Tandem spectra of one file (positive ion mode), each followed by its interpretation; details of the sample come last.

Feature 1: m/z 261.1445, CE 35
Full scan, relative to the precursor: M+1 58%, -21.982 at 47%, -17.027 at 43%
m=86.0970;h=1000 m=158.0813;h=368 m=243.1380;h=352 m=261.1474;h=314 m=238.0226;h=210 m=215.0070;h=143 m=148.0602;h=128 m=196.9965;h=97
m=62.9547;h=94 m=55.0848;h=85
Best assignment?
Fragments with one fitting formula: 158.0813 C7H12NO3+, 86.0970 C5H12N+. Commonly read as 86.0970 (leucine or isoleucine immonium), though other structures fit. It comes off at 641 s.

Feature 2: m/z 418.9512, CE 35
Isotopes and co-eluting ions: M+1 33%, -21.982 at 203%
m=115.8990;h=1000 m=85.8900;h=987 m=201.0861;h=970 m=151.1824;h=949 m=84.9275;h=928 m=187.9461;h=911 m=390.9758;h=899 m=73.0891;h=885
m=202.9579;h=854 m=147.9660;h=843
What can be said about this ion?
Reads as inorganic or metal-containing ion. It comes off at 1199 s.

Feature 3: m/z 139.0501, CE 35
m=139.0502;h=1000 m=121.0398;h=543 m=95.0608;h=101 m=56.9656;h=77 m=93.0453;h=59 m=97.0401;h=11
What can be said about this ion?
[M+H]+ of C6H6N2O2, probably Urocanic acid, O=C(O)C=Cc1cnc[nH]1. Class: Azoles. The spectrum may be mixed. It comes off at 594 s.
Candidates for C6H6N2O2 [M+H]+, with the chance of each: Urocanic acid, O=C(O)C=Cc1cnc[nH]1 (0.80); not listed (0.20)

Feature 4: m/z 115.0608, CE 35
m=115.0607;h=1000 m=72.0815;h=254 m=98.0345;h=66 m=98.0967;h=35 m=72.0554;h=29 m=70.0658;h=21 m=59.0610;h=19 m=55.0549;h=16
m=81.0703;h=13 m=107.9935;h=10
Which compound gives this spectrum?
Fragments with one fitting formula: 72.0554 C2H6N3+. The spectrum may be mixed. It comes off at 429 s.

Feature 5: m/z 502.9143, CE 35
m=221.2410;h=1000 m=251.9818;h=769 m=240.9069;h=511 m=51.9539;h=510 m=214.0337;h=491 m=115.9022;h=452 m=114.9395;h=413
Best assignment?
Reads as inorganic or metal-containing ion. It comes off at 853 s.

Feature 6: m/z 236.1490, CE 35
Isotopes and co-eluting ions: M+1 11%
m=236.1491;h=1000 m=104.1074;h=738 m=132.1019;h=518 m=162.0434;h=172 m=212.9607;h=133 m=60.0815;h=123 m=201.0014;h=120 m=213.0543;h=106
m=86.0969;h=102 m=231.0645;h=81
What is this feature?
Candidate ion formulas, none certain: C10H22NO5+ 0.59. Mass differences fit C5H8O4 to 104.1074. Fragments with one fitting formula: 132.1019 C6H14NO2+, 104.1074 C5H14NO+, 86.0969 C5H12N+. Commonly read as 104.1074 (choline), though other structures fit. It comes off at 748 s.

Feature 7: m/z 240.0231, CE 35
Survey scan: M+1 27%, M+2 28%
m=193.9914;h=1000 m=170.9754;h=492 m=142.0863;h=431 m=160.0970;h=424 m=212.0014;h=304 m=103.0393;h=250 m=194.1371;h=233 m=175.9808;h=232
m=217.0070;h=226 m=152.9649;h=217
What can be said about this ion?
Not annotated. It comes off at 676 s.

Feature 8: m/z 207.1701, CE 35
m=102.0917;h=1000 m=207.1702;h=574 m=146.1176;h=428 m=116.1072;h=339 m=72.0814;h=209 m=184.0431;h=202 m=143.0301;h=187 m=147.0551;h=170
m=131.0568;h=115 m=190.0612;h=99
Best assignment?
Ion formula probably C9H23N2O3+. This ion alone may not settle the call. The spectrum may be mixed. It comes off at 495 s.

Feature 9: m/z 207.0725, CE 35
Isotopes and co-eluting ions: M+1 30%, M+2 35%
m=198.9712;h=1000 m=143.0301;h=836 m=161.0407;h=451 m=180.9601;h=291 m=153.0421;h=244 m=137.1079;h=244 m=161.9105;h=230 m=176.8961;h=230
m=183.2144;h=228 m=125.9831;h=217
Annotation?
Mass differences fit 3 H2O to 153.0421. It comes off at 1156 s.

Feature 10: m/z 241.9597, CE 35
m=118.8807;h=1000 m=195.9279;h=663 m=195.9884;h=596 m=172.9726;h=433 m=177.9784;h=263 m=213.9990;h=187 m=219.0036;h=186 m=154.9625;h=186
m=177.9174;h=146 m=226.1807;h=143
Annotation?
Reads as inorganic or metal-containing ion. The spectrum may be mixed. It comes off at 590 s.

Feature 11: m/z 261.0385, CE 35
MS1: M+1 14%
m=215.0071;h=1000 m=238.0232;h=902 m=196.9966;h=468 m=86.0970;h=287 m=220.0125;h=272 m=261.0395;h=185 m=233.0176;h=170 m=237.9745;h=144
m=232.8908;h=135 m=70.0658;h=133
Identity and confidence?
Fragments with one fitting formula: 70.0658 C4H8N+. It comes off at 593 s.

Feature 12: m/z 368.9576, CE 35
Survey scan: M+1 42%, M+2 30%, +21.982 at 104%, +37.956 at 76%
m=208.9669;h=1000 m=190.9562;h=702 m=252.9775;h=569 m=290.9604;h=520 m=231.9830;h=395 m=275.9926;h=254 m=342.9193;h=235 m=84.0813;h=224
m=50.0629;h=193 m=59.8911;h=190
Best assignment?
Reads as inorganic or metal-containing ion. It comes off at 1043 s.

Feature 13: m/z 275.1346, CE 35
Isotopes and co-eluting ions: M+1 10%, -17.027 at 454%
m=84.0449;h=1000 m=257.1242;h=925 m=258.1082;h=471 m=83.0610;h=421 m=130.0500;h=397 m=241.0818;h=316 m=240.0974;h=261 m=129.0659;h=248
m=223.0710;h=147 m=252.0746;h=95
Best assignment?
Tentatively H-Gln-Gln-OH, NC(=O)CCC(N)C(=O)NC(CCC(N)=O)C(=O)O or a related isomer (C10H18N4O5, [M+H]+). Class: Carboxylic acids and derivatives. It comes off at 676 s.
Candidates for C10H18N4O5 [M+H]+, with the chance of each: H-Gln-Gln-OH, NC(=O)CCC(N)C(=O)NC(CCC(N)=O)C(=O)O (0.42); not listed (0.58)

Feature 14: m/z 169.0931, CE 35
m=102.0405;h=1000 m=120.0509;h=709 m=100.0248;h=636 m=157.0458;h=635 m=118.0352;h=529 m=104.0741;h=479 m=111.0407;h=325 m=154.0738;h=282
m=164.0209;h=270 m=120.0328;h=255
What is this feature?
Unknown. The spectrum may be mixed. It comes off at 735 s.

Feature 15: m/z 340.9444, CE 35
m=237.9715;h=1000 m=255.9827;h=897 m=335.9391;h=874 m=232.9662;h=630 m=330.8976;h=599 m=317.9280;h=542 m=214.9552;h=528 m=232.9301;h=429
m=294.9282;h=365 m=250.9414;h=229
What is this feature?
Reads as inorganic or metal-containing ion. It comes off at 908 s.

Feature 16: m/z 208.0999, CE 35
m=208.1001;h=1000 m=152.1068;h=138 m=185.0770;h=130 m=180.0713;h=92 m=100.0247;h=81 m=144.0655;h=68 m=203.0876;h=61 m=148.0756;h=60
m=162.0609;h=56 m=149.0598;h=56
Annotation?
No confident match or formula. The spectrum may be mixed. It comes off at 460 s.

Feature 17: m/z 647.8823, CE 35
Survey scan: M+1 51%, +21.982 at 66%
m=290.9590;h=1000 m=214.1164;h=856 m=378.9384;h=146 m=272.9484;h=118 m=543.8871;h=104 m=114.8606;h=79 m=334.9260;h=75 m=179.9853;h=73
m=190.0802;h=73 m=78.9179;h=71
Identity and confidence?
Reads as inorganic or metal-containing ion. It comes off at 1393 s.

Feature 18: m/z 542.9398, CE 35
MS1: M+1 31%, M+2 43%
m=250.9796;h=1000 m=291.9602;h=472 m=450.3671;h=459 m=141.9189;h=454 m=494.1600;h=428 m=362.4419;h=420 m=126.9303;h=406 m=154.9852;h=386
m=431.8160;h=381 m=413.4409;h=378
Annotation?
Reads as inorganic or metal-containing ion. It comes off at 861 s.

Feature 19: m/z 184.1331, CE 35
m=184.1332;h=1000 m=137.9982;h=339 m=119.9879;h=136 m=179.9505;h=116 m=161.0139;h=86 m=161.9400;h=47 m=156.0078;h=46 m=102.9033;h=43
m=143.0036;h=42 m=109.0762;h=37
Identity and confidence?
Ion formula probably C10H18NO2+. The spectrum may be mixed. It comes off at 577 s.

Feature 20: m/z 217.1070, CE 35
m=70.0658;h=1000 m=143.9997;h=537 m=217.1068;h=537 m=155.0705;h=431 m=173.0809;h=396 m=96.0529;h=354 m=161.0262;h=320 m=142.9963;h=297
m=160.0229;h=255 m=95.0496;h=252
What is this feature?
Fragments with one fitting formula: 155.0705 C8H11O3+, 95.0496 C6H7O+. The spectrum may be mixed. It comes off at 560 s.

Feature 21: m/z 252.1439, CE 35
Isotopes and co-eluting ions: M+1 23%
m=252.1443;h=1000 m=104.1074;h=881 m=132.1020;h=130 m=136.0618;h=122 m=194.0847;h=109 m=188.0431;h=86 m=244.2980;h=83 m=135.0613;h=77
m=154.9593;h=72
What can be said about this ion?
Candidate ion formulas, none certain: C10H22NO6+ 0.63. Fragments with one fitting formula: 132.1020 C6H14NO2+, 104.1074 C5H14NO+. Commonly read as 104.1074 (choline), though other structures fit. It comes off at 856 s.

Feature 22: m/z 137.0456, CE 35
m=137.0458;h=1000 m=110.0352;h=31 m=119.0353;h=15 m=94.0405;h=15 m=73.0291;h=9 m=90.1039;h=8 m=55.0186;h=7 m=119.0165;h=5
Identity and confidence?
Tentatively Hypoxanthine, Oc1ncnc2nc[nH]c12 (C5H4N4O, [M+H]+). Class: Imidazopyrimidines. It comes off at 481 s.
Candidates for C5H4N4O [M+H]+, with the chance of each: Hypoxanthine, Oc1ncnc2nc[nH]c12 (0.59); Allopurinol, Oc1ncnc2n[nH]cc12 (0.12); 2-Hydroxypurine, O=c1ncc2[nH]cnc2[nH]1 (0.05); 3,4-dihydroimidazo[4,5-b]pyrazin-5-one, O=c1cnc2nc[nH]c2[nH]1 (0.03); not listed (0.21)

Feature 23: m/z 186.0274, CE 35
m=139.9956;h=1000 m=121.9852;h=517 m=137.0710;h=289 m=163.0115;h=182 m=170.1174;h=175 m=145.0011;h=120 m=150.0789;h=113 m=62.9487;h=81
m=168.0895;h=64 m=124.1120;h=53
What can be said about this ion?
No annotation. The spectrum may be mixed. It comes off at 681 s.

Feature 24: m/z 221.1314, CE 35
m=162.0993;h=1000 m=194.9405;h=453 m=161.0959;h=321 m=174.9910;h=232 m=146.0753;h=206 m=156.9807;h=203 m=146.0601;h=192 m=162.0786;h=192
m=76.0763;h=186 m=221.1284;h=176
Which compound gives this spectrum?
Fragments with one fitting formula: 76.0763 C3H10NO+. It comes off at 439 s.

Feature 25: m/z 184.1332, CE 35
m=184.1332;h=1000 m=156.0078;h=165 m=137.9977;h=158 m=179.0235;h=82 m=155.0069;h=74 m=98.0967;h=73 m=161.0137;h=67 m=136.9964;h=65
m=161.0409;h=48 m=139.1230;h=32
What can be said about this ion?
Fragments with one fitting formula: 139.1230 C8H15N2+, 98.0967 C6H12N+. It comes off at 504 s.

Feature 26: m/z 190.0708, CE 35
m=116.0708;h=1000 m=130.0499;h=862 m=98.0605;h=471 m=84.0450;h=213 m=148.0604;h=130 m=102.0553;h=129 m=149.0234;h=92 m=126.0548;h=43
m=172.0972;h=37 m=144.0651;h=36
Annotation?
[M+H]+ of C7H11NO5, probably N-acetyl-dl-glutamic acid, CC(=O)NC(CCC(=O)O)C(=O)O. Class: Carboxylic acids and derivatives. This scan alone may not settle the call. The spectrum may be mixed. It comes off at 729 s.
Candidates for C7H11NO5 [M+H]+, with the chance of each: N-acetyl-dl-glutamic acid, CC(=O)NC(CCC(=O)O)C(=O)O (0.85); not listed (0.15)

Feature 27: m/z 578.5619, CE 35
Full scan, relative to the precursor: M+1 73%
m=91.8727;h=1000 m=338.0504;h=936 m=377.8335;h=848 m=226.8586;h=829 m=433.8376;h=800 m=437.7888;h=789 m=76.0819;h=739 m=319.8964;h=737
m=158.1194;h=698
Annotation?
Reads as inorganic or metal-containing ion. It comes off at 633 s.

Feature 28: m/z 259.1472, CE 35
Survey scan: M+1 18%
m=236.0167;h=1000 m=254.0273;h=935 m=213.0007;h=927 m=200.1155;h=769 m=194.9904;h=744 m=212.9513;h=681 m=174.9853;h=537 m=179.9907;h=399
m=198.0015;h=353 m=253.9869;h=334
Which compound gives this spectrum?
No confident match or formula. It comes off at 589 s.

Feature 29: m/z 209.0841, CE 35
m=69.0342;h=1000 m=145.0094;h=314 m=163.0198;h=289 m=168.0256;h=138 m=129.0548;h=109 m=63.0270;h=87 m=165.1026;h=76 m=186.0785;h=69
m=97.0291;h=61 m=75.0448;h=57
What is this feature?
Unknown. The spectrum may be mixed. It comes off at 526 s.

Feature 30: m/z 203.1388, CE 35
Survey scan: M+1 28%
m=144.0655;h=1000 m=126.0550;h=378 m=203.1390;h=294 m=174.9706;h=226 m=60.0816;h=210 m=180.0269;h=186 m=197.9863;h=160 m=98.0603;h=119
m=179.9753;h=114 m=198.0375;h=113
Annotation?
Mass differences fit C3H9N to 144.0655. Fragments with one fitting formula: 144.0655 C6H10NO3+, 98.0603 C5H8NO+. It comes off at 683 s.

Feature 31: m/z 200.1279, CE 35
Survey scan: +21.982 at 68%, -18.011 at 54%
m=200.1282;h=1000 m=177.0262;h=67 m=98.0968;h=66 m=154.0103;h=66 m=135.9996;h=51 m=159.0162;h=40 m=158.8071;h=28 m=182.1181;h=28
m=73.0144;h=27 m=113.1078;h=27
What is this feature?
Ion formula probably C10H18NO3+. It comes off at 525 s.

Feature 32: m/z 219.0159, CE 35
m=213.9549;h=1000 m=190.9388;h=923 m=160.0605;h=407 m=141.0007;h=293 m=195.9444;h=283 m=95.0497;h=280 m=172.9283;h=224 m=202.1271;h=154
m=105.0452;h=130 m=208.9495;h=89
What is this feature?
Fragments with one fitting formula: 105.0452 C6H5N2+. It comes off at 599 s.

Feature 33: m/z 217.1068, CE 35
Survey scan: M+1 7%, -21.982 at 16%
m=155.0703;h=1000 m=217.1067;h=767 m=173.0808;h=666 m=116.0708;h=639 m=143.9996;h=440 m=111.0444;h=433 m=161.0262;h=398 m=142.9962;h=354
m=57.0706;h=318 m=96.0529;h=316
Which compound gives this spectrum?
Fragments with one fitting formula: 155.0703 C8H11O3+, 111.0444 C6H7O2+. It comes off at 451 s.

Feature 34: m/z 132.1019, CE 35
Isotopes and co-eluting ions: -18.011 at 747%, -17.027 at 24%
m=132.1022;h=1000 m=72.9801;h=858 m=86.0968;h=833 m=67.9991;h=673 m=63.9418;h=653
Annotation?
C6H14NO2+; most likely C6H13NO2 as [M+H]+. No structure assigned. Much of the strong signal is not assigned to this ion. It comes off at 1296 s.

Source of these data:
Acquired on: Q Exactive
Study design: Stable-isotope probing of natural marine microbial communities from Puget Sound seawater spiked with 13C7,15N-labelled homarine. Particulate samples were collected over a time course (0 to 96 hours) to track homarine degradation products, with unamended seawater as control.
Latitude and longitude as deposited: 48.15 N, 123.01 W
Dose: 90 nM
Setting: Puget Sound seawater, 8 m depth, summer
Treatment: 13C7,15N-labelled homarine
Time: 48 hours
Method: HILIC positive mode DDA
Material: marine particulate matter on filter
Study: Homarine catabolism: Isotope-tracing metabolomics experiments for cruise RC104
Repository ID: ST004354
